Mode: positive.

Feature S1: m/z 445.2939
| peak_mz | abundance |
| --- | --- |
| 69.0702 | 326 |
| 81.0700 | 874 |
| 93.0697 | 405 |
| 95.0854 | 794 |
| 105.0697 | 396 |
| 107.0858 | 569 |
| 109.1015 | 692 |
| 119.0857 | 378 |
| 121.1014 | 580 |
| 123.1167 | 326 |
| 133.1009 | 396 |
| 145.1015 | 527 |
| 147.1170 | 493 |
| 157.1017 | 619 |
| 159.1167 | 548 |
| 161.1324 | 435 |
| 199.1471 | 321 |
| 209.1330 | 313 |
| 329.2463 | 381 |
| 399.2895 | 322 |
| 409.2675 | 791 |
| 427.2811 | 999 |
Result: Ion formula C27H41O5+; adduct and structure open. Eluted at 4.4 min.
Peaks: m/z 399.2895 C26H39O3+ (loss of CH2O2); m/z 329.2463 C22H33O2+; m/z 209.1330 C16H17+; m/z 199.1471 C15H19+; m/z 161.1324 C12H17+; m/z 159.1167 C12H15+; m/z 157.1017 C12H13+; m/z 147.1170 C11H15+; m/z 145.1015 C11H13+; m/z 133.1009 C10H13+; m/z 123.1167 C9H15+; m/z 121.1014 C9H13+; m/z 119.0857 C9H11+; m/z 109.1015 C8H13+; m/z 107.0858 C8H11+; m/z 105.0697 C8H9+; m/z 95.0854 C7H11+; m/z 93.0697 C7H9+; m/z 81.0700 C6H9+; m/z 69.0702 C5H9+

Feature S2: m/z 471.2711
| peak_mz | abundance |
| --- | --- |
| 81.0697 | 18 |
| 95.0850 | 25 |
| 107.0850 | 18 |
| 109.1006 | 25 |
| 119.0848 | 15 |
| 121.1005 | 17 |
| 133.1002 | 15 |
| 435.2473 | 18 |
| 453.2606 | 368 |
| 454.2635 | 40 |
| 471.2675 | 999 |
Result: Precursor loses H2O to 453.2606. Fragments with one fitting formula: 109.1006 C8H13+, 95.0850 C7H11+. Candidate ion formulas, none certain: C23H39N2O8+ 0.23. Eluted at 4.3 min.

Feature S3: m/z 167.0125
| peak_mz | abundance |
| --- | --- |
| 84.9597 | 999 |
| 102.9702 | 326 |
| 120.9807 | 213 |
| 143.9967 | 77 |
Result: Likely inorganic or metal-containing ion. Eluted at 4.3 min.

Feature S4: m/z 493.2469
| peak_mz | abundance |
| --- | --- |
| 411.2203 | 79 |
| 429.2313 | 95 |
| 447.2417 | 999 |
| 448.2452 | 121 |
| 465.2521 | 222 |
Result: Precursor loses CO to 465.2521, CH2O2 to 447.2417. Eluted at 4.4 min.

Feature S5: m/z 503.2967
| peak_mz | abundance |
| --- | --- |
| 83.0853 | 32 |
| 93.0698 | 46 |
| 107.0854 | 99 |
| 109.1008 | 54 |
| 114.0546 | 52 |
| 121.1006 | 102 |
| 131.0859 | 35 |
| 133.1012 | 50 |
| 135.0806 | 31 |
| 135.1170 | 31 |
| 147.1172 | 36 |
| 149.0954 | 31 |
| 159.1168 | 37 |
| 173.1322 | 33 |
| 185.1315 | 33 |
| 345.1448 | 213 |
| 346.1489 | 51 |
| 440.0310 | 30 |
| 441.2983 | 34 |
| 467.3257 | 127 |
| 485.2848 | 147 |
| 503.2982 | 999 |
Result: Ion formula probably C27H44NaO7+. A better scan would help confirm this. Eluted at 4.2 min.

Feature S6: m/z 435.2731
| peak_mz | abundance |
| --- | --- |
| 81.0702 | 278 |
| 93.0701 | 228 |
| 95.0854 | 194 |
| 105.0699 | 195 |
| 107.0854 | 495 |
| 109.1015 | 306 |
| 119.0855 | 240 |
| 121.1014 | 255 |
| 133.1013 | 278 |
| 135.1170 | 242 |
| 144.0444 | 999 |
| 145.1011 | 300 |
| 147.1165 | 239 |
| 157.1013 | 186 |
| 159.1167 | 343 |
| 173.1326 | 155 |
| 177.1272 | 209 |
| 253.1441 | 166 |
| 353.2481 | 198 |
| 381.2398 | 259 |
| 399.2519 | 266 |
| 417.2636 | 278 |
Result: Ion formula C25H39O6+; adduct and structure open. A better scan would help confirm this. Eluted at 4.4 min.
Peaks: m/z 417.2636 C25H37O5+ (loss of H2O); m/z 399.2519 C25H35O4+ (loss of 2 H2O); m/z 353.2481 C24H33O2+ (loss of CH6O4); m/z 253.1441 C14H21O4+; m/z 177.1272 C12H17O+; m/z 173.1326 C13H17+; m/z 159.1167 C12H15+; m/z 157.1013 C12H13+; m/z 147.1165 C11H15+; m/z 145.1011 C11H13+; m/z 135.1170 C10H15+; m/z 133.1013 C10H13+; m/z 121.1014 C9H13+; m/z 119.0855 C9H11+; m/z 109.1015 C8H13+; m/z 107.0854 C8H11+; m/z 105.0699 C8H9+; m/z 95.0854 C7H11+; m/z 93.0701 C7H9+; m/z 81.0702 C6H9+

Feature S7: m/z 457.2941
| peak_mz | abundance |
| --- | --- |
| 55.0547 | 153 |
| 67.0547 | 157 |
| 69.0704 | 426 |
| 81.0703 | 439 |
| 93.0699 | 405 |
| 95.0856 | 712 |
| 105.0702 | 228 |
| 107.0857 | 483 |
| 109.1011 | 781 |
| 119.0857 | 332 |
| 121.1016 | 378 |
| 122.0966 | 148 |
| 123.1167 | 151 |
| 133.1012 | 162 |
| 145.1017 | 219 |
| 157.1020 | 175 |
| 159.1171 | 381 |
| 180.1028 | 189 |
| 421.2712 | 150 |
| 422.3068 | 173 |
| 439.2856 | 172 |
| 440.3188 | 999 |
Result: Ion formula probably C28H41O5+. Eluted at 4.3 min.
Peaks: m/z 439.2856 C28H39O4+ (loss of H2O); m/z 159.1171 C12H15+; m/z 157.1020 C12H13+; m/z 145.1017 C11H13+; m/z 133.1012 C10H13+; m/z 123.1167 C9H15+; m/z 121.1016 C9H13+; m/z 119.0857 C9H11+; m/z 109.1011 C8H13+; m/z 107.0857 C8H11+; m/z 105.0702 C8H9+; m/z 95.0856 C7H11+; m/z 93.0699 C7H9+; m/z 81.0703 C6H9+; m/z 69.0704 C5H9+; m/z 67.0547 C5H7+; m/z 55.0547 C4H7+

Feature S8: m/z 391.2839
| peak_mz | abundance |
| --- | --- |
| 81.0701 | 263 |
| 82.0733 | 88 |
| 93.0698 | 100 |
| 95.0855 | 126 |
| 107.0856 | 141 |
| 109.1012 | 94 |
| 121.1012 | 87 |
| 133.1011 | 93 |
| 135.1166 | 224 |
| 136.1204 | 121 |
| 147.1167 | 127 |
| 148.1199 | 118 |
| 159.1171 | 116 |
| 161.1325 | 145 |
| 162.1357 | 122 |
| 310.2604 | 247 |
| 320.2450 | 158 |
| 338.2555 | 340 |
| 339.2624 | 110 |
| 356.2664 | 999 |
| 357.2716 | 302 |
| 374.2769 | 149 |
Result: Ion formula probably C24H39O4+. Much of the strong signal is not assigned to this ion. Eluted at 4.4 min.

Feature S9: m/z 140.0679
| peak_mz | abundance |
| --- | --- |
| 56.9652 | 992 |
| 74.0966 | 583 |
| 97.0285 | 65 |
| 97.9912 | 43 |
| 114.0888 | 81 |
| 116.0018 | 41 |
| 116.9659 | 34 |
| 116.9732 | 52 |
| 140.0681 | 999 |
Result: No confident match or formula. Eluted at 4.3 min.

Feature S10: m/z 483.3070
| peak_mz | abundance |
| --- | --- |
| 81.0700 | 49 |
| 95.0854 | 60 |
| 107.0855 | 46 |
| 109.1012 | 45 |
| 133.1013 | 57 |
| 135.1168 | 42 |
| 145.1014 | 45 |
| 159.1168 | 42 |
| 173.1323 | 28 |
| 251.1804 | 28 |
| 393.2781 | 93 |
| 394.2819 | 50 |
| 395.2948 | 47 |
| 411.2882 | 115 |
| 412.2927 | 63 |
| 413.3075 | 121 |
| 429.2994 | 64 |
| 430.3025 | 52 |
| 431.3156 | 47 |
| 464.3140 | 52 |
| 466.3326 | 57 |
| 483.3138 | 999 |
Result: Fragments with one fitting formula: 173.1323 C13H17+, 159.1168 C12H15+, 145.1014 C11H13+, 135.1168 C10H15+, 133.1013 C10H13+, 109.1012 C8H13+, 107.0855 C8H11+, 95.0854 C7H11+, 81.0700 C6H9+. Eluted at 4.4 min.

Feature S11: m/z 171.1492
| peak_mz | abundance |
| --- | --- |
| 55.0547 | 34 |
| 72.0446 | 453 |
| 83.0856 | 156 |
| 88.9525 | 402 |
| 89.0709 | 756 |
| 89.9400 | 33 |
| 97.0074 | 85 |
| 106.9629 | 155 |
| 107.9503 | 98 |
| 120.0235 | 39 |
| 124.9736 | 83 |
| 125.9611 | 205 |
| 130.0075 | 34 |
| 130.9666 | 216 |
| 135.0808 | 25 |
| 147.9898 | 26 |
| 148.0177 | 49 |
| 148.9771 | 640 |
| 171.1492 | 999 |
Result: Ion formula C9H19N2O+; adduct and structure open. Eluted at 4.3 min.

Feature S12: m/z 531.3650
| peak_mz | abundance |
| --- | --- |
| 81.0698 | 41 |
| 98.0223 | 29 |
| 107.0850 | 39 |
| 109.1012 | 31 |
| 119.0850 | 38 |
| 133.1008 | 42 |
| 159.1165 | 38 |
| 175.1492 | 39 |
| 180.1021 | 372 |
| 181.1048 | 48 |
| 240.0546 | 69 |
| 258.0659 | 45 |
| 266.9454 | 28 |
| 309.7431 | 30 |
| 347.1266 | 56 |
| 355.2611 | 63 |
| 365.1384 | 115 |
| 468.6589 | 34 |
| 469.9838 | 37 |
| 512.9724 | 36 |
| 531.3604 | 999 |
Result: Fragments with one fitting formula: 159.1165 C12H15+, 133.1008 C10H13+, 119.0850 C9H11+, 109.1012 C8H13+, 107.0850 C8H11+, 81.0698 C6H9+. Eluted at 4.4 min.

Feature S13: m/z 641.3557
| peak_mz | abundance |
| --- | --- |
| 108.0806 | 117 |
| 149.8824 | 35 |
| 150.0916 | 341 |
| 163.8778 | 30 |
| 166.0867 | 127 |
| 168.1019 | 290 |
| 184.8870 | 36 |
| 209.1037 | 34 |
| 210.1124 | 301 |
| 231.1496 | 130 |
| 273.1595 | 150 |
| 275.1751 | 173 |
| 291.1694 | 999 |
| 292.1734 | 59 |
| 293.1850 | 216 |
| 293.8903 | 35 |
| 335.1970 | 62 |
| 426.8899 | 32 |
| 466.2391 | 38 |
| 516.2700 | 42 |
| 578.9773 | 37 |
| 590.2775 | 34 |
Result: Fragments with one fitting formula: 166.0867 C9H12NO2+, 150.0916 C9H12NO+, 108.0806 C7H10N+. Eluted at 4.4 min.

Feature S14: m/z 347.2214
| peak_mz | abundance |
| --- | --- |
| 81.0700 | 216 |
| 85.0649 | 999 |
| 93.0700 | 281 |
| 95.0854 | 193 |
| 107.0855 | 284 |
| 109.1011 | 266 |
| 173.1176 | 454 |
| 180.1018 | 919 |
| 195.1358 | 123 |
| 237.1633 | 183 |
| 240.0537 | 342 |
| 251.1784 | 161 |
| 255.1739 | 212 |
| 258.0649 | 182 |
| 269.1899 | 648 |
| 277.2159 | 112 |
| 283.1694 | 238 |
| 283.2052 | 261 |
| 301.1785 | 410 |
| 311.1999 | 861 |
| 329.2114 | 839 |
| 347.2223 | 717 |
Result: Ion formula C21H31O4+; adduct and structure open. Eluted at 4.4 min.
Peaks: m/z 347.2223 precursor; m/z 329.2114 C21H29O3+ (loss of H2O); m/z 311.1999 C21H27O2+ (loss of 2 H2O); m/z 301.1785 C19H25O3+ (loss of C2H6O); m/z 283.2052 C20H27O+ (loss of CH2O2 + H2O); m/z 283.1694 C19H23O2+ (loss of C2H8O2); m/z 277.2159 C18H29O2+ (loss of C3H2O2); m/z 269.1899 C19H25O+ (loss of C2H6O3); m/z 255.1739 C18H23O+ (loss of C3H8O3); m/z 251.1784 C19H23+ (loss of C2H8O4); m/z 237.1633 C18H21+; m/z 173.1176 C9H17O3+; m/z 109.1011 C8H13+; m/z 107.0855 C8H11+; m/z 95.0854 C7H11+; m/z 93.0700 C7H9+; m/z 85.0649 C5H9O+; m/z 81.0700 C6H9+
Possible structures (probability): Tetrahydrocortisone, CC12CCC(O)CC1CCC1C2C(=O)CC2(C)C1CCC2(O)C(=O)CO as [M+H-H2O]+: 28%; CC(=O)C1CCC2C3=CC(=O)C4CC(O)C(O)CC4(C)C3CCC12C as [M+H]+: 21%; 21-hydroxy-5beta-pregnane-3,11,20-trione, CC12CC(=O)C3C(CCC4CC(=O)CCC43C)C1CCC2C(=O)CO as [M+H]+: 7%; CC(=O)C1CCC2C3CC(O)C4=CC(=O)CC(O)C4(C)C3CCC12C as [M+H]+: 4%; CC(=O)C1CCC2C3CCC45OC4OC(=O)CCC5(C)C3CCC12C as [M+H]+: 3%; none of these: 37%

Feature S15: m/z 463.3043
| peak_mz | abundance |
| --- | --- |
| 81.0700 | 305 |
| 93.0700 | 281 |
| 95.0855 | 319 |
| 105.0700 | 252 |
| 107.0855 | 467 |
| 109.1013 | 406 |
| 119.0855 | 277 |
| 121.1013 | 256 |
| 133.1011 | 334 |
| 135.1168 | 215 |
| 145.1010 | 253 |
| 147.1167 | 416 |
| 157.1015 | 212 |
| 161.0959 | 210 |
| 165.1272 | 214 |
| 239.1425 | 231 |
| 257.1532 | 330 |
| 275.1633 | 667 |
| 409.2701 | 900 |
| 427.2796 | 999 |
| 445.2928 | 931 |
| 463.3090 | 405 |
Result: Ion formula C27H43O6+; adduct and structure open. Eluted at 4.4 min.
Peaks: m/z 463.3090 precursor; m/z 445.2928 C27H41O5+ (loss of H2O); m/z 275.1633 C17H23O3+; m/z 257.1532 C17H21O2+; m/z 239.1425 C17H19O+; m/z 165.1272 C11H17O+; m/z 161.0959 C11H13O+; m/z 157.1015 C12H13+; m/z 147.1167 C11H15+; m/z 145.1010 C11H13+; m/z 135.1168 C10H15+; m/z 133.1011 C10H13+; m/z 121.1013 C9H13+; m/z 119.0855 C9H11+; m/z 109.1013 C8H13+; m/z 107.0855 C8H11+; m/z 105.0700 C8H9+; m/z 95.0855 C7H11+; m/z 93.0700 C7H9+; m/z 81.0700 C6H9+

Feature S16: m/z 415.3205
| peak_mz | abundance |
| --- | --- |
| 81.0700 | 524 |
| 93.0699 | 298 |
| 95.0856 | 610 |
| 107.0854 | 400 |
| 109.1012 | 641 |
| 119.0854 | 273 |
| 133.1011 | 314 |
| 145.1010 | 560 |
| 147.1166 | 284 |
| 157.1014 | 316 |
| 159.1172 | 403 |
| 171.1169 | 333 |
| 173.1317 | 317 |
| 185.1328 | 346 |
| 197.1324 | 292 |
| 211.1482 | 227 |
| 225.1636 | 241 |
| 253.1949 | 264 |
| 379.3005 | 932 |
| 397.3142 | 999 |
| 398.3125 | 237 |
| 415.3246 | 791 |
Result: Precursor loses 2 H2O to 379.3005. Fragments with one fitting formula: 173.1317 C13H17+, 171.1169 C13H15+, 159.1172 C12H15+, 157.1014 C12H13+, 147.1166 C11H15+, 145.1010 C11H13+, 133.1011 C10H13+, 119.0854 C9H11+, 109.1012 C8H13+, 107.0854 C8H11+, 95.0856 C7H11+, 93.0699 C7H9+, 81.0700 C6H9+. Eluted at 4.4 min.

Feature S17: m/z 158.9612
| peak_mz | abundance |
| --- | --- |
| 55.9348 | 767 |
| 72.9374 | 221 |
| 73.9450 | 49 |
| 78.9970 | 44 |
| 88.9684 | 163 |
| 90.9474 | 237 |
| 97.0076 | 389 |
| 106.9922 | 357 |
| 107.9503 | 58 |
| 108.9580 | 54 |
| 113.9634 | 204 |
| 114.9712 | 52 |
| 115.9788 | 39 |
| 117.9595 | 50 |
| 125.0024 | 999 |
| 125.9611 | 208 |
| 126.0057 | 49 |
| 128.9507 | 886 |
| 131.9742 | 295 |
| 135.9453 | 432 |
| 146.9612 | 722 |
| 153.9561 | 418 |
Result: Likely inorganic or metal-containing ion. Eluted at 4.3 min.

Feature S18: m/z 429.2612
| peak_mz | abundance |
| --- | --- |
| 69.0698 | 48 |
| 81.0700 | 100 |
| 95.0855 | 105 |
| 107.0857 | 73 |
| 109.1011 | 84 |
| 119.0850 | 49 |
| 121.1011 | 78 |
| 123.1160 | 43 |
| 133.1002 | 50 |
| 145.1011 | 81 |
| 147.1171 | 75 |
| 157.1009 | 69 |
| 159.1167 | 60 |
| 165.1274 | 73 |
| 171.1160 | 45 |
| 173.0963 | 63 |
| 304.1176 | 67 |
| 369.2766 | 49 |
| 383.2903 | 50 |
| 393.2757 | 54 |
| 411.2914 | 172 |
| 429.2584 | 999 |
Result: Fragments with one fitting formula: 171.1160 C13H15+, 165.1274 C11H17O+, 159.1167 C12H15+, 157.1009 C12H13+, 147.1171 C11H15+, 145.1011 C11H13+, 121.1011 C9H13+, 119.0850 C9H11+, 109.1011 C8H13+, 107.0857 C8H11+, 95.0855 C7H11+, 81.0700 C6H9+, 69.0698 C5H9+. Eluted at 4.3 min.

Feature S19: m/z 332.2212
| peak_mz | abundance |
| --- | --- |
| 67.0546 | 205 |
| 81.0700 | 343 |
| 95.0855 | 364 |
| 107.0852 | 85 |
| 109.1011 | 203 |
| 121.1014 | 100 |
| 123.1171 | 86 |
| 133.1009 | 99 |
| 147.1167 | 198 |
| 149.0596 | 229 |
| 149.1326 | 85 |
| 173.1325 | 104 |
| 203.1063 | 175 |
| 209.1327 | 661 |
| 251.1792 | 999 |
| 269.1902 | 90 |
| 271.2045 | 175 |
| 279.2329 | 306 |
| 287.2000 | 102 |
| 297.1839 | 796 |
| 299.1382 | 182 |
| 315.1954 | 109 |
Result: Ion formula probably C20H30NO3+. Eluted at 4.5 min.
Peaks: m/z 315.1954 C20H27O3+ (loss of NH3); m/z 297.1839 C20H25O2+ (loss of H2O + NH3); m/z 287.2000 C19H27O2+ (loss of CH3NO); m/z 271.2045 C19H27O+ (loss of CH3NO2); m/z 269.1902 C19H25O+ (loss of CH5NO2); m/z 251.1792 C19H23+ (loss of CH7NO3); m/z 203.1063 C13H15O2+; m/z 173.1325 C13H17+; m/z 149.1326 C11H17+; m/z 149.0596 C9H9O2+; m/z 147.1167 C11H15+; m/z 133.1009 C10H13+; m/z 123.1171 C9H15+; m/z 121.1014 C9H13+; m/z 109.1011 C8H13+; m/z 107.0852 C8H11+; m/z 95.0855 C7H11+; m/z 81.0700 C6H9+; m/z 67.0546 C5H7+

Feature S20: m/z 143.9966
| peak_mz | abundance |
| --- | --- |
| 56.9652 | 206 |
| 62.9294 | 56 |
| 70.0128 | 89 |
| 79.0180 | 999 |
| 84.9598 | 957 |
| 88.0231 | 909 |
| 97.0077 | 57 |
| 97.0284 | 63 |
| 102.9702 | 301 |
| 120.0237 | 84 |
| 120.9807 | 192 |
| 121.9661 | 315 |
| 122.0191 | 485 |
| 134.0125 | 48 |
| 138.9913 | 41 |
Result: Fragments with one fitting formula: 97.0284 C5H5O2+, 79.0180 C5H3O+. Eluted at 4.3 min.

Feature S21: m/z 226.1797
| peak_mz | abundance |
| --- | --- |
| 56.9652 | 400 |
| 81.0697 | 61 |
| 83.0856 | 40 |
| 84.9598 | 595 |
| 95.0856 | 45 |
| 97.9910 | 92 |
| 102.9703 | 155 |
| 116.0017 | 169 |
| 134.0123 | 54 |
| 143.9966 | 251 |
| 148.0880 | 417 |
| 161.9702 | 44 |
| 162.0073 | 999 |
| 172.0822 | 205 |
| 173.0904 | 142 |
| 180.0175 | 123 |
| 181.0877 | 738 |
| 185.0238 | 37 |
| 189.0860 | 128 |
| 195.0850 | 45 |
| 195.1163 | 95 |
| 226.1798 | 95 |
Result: Ion formula probably C13H24NO2+. A better scan would help confirm this. Much of the strong signal is not assigned to this ion. Eluted at 4.4 min.

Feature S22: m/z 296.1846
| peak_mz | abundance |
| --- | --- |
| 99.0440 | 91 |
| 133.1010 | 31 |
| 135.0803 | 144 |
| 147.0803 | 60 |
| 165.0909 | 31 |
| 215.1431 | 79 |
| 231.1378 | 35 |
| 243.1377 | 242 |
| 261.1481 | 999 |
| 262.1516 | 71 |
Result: Ion formula probably C16H26NO4+. Eluted at 4.3 min.
Peaks: m/z 261.1481 C16H21O3+ (loss of H2O + NH3); m/z 243.1377 C16H19O2+ (loss of 2 H2O + NH3); m/z 215.1431 C15H19O+ (loss of CH7NO3); m/z 147.0803 C10H11O+; m/z 135.0803 C9H11O+; m/z 99.0440 C5H7O2+

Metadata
Species: Rattus norvegicus
Instrument: maXis
Study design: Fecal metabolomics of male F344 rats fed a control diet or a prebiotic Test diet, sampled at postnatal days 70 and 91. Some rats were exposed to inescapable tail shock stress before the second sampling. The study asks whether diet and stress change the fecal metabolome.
Material: feces
Method: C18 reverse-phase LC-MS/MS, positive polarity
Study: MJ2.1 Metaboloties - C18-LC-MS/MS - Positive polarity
Keywords: MJ2.1 metabolites
MassIVE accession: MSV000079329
